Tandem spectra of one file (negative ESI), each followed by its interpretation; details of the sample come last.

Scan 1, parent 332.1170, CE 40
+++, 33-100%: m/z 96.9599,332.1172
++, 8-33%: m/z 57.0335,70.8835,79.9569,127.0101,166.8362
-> Candidate ion formulas, none certain: C14H22NO6S- (score 0.11, explains 61%). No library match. It comes off at 8.7 min.

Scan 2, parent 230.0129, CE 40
+++, 33-100%: m/z 150.0563 [C8H8NO2- (loss of SO3)]
+, 0-8%: m/z 112.9856,230.0132 [precursor]
-> [M-H]- of C8H9NO5S; best candidate, uncertain: Paracetamol sulfate, CC(=O)Nc1ccc(OS(=O)(=O)O)cc1. (p = 0.52). It comes off at 8.7 min.
Chance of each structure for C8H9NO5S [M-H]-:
Paracetamol sulfate, CC(=O)Nc1ccc(OS(=O)(=O)O)cc1 0.52
Benzeneacetamide-4-O-sulphate, NC(=O)Cc1ccc(OS(=O)(=O)O)cc1 0.04
other 0.44

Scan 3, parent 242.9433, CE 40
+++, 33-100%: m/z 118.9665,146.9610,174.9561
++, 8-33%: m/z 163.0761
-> Reads as inorganic or metal-containing ion. A better scan would help confirm this. (p = 0.78). It comes off at 8.7 min.

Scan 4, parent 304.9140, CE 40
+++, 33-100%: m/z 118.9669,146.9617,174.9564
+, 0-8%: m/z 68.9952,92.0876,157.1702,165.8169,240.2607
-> Reads as inorganic or metal-containing ion. (p = 0.80). It comes off at 8.7 min.

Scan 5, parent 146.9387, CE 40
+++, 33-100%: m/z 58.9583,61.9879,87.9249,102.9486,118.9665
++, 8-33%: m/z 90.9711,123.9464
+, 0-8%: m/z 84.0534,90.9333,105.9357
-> Reads as inorganic or metal-containing ion. (p = 0.80) The spectrum may be mixed. It comes off at 8.7 min.

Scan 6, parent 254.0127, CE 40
+++, 33-100%: m/z 131.0381 [C8H5NO-•],174.0561 [C10H8NO2- (loss of SO3)]
++, 8-33%: m/z 254.0150 [precursor]
+, 0-8%: m/z 59.9309,61.0285,64.0480,107.8949,201.8212
-> Tentative composition C10H8NO5S-. (p = 0.83). It comes off at 8.7 min.
Chance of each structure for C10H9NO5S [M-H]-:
COC(=O)C1NS(=O)(=O)c2ccccc2C1=O 0.08
COc1cccc2ccc(OS(=O)(=O)O)nc12 (in silico) 0.07
other 0.85

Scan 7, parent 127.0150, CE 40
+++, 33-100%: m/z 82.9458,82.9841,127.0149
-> Reads as inorganic or metal-containing ion. A better scan would help confirm this. (p = 0.78) The spectrum may be mixed. It comes off at 8.8 min.

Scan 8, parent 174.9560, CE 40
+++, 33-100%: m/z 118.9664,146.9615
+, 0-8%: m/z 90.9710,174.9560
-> Reads as calcium adduct ion (CaC3H3O6-). (p = 0.89). It comes off at 8.8 min.

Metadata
Source: Canis lupus familiaris
Mass spectrometer: Thermo Q Exactive Orbitrap
Study design: Serum metabolomes of diabetic dogs were compared with breed-matched healthy control dogs to test whether they resemble human type 1 diabetes. Untargeted LC-MS was run in positive and negative ion modes.
Material: serum
Run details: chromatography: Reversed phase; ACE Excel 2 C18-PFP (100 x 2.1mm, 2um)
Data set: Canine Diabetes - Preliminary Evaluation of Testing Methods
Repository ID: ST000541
